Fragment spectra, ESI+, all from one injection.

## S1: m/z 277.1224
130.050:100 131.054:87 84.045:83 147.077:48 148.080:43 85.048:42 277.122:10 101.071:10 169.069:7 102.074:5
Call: Likely gamma-Glutamylglutamine, NC(=O)CCC(NC(=O)CCC(N)C(=O)O)C(=O)O or a close isomer (C10H17N3O6, [M+H]+). Likely class: Carboxylic acids and derivatives. What was isolated is the M+1 isotope of that ion. tR 96 s.

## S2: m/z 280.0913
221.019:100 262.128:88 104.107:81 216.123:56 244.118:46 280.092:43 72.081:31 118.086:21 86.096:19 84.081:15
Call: Tentatively Glycero-3-phosphocholine, C[N+](C)(C)CCOP(=O)([O-])OCC(O)CO (C8H20NO6P, [M+Na]+). tR 79 s.
Candidates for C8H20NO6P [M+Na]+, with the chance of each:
Glycero-3-phosphocholine, C[N+](C)(C)CCOP(=O)([O-])OCC(O)CO (58%)
beta-glycerylphosphocholine, C[N+](C)(C)CCOP(=O)([O-])OC(CO)CO (5%)
not listed (37%)
Annotated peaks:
72.081: C4H10N+
84.081: C5H10N+ loss of C3H10NaO6P
86.096: C5H12N+ loss of C3H8NaO6P
104.107: C5H14NO+ loss of C3H6NaO5P
118.086: C5H12NO2+ loss of C3H8NaO4P
221.019: C5H11NaO6P+ loss of C3H9N
280.092: C8H20NNaO6P+ precursor

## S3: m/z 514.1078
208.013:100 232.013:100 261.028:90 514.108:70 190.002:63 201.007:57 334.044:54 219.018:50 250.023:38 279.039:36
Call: Formula candidates: C14H30NO15P2+, score 0.17. Mass differences fit C6H12O6 to 334.044, C12H20O10 to 190.002. tR 87 s.

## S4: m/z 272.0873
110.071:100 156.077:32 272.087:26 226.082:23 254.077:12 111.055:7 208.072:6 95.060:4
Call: Tentatively O=C(CC(O)C(=O)O)NC(Cc1cnc[nH]1)C(=O)O or a related isomer (C10H13N3O6, [M+H]+). Likely class: Carboxylic acids and derivatives. tR 87 s.
Candidates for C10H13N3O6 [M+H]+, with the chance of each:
O=C(CC(O)C(=O)O)NC(Cc1cnc[nH]1)C(=O)O (36%)
O=C(O)CC(O)C(=O)NC(Cc1cnc[nH]1)C(=O)O (in silico) (10%)
not listed (54%)
Annotated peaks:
95.060: C5H7N2+ loss of C5H7NO6
110.071: C5H8N3+ loss of C5H6O6
111.055: C5H7N2O+ loss of C5H7NO5
156.077: C6H10N3O2+ loss of C4H4O4
208.072: C9H10N3O3+ loss of CH2O2 + H2O
226.082: C9H12N3O4+ loss of CH2O2
254.077: C10H12N3O5+ loss of H2O
272.087: C10H14N3O6+ precursor

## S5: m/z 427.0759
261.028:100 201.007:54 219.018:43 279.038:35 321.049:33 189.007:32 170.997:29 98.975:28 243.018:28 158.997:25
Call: Formula candidates: C11H25O13P2+, score 0.20; C12H19N4O11S+, score 0.09. tR 81 s.

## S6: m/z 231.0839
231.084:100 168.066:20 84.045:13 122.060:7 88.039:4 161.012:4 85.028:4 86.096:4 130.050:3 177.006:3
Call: Low-mass fragments fit 122.060 C7H8NO+, 88.039 C3H6NO2+, 84.045 C4H6NO+. Possible markers: 84.045 (glutamate or glutamine fragment). tR 90 s.

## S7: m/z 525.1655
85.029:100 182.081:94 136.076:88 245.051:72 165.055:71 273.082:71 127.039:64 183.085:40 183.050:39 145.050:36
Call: Low-mass fragments fit 136.076 C8H10NO+, 127.039 C6H7O3+, 85.029 C4H5O2+. Possible markers: 136.076 (tyrosine immonium). tR 77 s.

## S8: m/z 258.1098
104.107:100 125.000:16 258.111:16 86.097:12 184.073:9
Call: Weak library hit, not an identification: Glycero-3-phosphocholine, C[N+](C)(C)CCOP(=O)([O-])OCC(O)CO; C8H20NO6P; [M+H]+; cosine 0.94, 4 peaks. Formula candidates: C8H21NO6P+, score 0.72; C10H21KNO4+, score 0.15; C13H17NNaO3+, score 0.08. If C8H21NO6P+: fragments: 184.073 C5H15NO4P+, 125.000 C2H6O4P+, 104.107 C5H14NO+, 86.097 C5H12N+. tR 76 s.

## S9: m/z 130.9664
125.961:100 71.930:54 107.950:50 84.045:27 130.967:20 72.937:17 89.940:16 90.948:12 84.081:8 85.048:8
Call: Likely inorganic or metal-containing ion. tR 94 s.

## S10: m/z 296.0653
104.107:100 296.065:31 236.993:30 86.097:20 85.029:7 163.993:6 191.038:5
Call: Likely Glycero-3-phosphocholine, C[N+](C)(C)CCOP(=O)([O-])OCC(O)CO (C8H20NO6P, [M+K]+). Likely class: Glycerophospholipids. Another ion of the same compound would help confirm this. tR 81 s.
Annotated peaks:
85.029: C4H5O2+
86.097: C5H12N+
104.107: C5H14NO+ choline
236.993: C5H11KO6P+ (piece *CCOP(=O)([O-])OCC(O)CO)
296.065: C8H20KNO6P+ precursor

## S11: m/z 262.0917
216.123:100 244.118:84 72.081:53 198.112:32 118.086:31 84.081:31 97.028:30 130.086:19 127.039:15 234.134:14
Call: The ion is C10H16NO7+. tR 87 s.
Annotated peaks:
72.081: C4H10N+ loss of C6H6O7
84.081: C5H10N+ loss of C5H6O7
97.028: C5H5O2+ loss of C5H11NO5
118.086: C5H12NO2+ loss of C5H4O5
127.039: C6H7O3+ loss of C4H9NO4
130.086: C6H12NO2+ loss of C4H4O5

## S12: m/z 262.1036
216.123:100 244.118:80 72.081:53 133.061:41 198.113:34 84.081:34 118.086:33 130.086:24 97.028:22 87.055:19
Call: Ion C9H16N3O6+, likely [M+H]+ of C9H15N3O6; structure open. tR 93 s.
Annotated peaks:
72.081: C4H10N+ loss of C5H6N2O6
84.081: C5H10N+ loss of C4H6N2O6
87.055: C3H7N2O+ loss of C6H9NO5
97.028: C5H5O2+ loss of C4H11N3O4
118.086: C5H12NO2+ loss of C4H4N2O4
130.086: C6H12NO2+ loss of C3H4N2O4
133.061: C4H9N2O3+ loss of C5H7NO3

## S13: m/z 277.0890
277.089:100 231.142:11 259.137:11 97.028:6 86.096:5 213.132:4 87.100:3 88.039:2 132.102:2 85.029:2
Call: Low-mass fragments fit 97.028 C5H5O2+, 88.039 C3H6NO2+, 86.096 C5H12N+, 85.029 C4H5O2+. Possible markers: 86.096 (leucine or isoleucine immonium). tR 78 s.

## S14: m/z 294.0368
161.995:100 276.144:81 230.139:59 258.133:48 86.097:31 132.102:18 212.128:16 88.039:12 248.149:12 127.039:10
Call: Mass differences fit C5H8O4 to 161.995. Low-mass fragments fit 127.039 C6H7O3+, 88.039 C3H6NO2+, 86.097 C5H12N+. Possible markers: 86.097 (leucine or isoleucine immonium). tR 83 s.

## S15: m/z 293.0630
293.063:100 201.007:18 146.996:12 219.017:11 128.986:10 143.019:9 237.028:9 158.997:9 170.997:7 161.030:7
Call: No annotation. tR 81 s.

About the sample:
Source: Solanum lycopersicum
MS platform: Q Exactive
Preparation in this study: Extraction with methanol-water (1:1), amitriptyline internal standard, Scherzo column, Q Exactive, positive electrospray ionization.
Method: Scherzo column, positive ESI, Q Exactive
Extract: methanol-water (1:1)
Material: Stem
Dataset: Tomato Endophyte Positive Mode
